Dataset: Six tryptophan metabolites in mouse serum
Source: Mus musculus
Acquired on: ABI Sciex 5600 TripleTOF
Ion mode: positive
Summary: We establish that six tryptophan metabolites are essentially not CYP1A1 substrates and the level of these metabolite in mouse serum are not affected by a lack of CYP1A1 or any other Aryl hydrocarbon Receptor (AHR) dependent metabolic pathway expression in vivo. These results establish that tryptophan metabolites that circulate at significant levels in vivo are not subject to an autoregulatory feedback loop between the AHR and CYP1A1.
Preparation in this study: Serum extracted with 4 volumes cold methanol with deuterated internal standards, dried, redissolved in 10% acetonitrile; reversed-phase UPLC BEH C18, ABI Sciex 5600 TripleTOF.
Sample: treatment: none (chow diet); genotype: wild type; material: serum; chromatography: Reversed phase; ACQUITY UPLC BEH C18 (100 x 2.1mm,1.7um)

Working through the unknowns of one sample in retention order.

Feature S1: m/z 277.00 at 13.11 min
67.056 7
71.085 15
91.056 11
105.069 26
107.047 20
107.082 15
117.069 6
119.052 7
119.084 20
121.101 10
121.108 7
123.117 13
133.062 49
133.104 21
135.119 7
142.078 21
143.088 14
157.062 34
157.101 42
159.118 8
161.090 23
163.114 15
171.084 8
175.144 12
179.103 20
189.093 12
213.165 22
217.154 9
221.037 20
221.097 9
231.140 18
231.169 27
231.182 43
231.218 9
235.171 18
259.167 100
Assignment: No confident match or formula.

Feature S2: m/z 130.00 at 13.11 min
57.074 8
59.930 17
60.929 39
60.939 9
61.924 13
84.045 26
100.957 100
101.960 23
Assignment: Reads as inorganic or metal-containing ion.

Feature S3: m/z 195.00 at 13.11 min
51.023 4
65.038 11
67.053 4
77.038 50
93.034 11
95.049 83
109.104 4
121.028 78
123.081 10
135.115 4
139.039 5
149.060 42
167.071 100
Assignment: Fragments with one fitting formula: 121.028 C7H5O2+.

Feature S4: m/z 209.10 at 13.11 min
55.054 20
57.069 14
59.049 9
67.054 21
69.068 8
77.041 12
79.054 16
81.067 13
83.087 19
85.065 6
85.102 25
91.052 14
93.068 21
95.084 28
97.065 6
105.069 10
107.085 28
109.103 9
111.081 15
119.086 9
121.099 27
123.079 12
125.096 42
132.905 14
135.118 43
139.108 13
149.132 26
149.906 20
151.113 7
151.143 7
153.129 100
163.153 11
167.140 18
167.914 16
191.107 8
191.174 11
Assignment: Reads as inorganic or metal-containing ion. This scan alone may not settle the call.

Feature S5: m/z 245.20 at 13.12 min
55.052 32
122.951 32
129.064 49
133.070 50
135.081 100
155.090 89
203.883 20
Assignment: Reads as inorganic or metal-containing ion. This scan alone may not settle the call.

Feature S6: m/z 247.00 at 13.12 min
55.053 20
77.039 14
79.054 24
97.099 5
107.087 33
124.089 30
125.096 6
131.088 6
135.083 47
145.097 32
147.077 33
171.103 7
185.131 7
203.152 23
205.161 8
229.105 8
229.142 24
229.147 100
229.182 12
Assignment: Fragments with one fitting formula: 79.054 C6H7+.

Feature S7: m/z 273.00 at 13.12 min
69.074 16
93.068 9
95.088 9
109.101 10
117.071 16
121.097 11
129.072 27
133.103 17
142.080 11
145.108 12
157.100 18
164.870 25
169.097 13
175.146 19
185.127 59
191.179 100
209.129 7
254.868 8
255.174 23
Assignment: Reads as inorganic or metal-containing ion. This scan alone may not settle the call.

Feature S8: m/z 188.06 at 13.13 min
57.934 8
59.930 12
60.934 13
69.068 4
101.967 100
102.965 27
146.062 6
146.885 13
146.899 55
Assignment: Reads as inorganic or metal-containing ion. This scan alone may not settle the call.

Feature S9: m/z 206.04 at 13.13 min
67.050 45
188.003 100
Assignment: Reads as siloxane background ion. This scan alone may not settle the call.

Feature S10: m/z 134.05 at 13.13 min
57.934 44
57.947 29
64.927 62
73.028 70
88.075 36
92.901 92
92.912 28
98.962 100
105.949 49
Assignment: Reads as inorganic or metal-containing ion.

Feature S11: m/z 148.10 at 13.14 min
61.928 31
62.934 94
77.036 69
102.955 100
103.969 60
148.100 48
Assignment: Reads as inorganic or metal-containing ion. This scan alone may not settle the call.

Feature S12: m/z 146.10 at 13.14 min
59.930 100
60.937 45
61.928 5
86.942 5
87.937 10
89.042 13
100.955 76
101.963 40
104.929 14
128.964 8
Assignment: Reads as inorganic or metal-containing ion.

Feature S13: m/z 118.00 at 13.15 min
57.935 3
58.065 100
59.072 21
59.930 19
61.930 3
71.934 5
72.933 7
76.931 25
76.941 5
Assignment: Reads as inorganic or metal-containing ion. This scan alone may not settle the call.

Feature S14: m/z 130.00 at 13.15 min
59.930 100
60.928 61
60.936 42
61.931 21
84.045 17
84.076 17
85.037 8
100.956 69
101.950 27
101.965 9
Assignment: Reads as inorganic or metal-containing ion.

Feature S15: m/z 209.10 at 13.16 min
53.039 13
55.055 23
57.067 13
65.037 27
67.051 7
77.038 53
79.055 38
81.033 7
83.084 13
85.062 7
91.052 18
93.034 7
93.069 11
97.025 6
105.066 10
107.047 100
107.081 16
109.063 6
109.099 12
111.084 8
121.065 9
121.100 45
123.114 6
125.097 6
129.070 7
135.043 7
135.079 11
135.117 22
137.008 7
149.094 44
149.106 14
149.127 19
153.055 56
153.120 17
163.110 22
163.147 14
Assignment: Reads as inorganic or metal-containing ion. This scan alone may not settle the call.
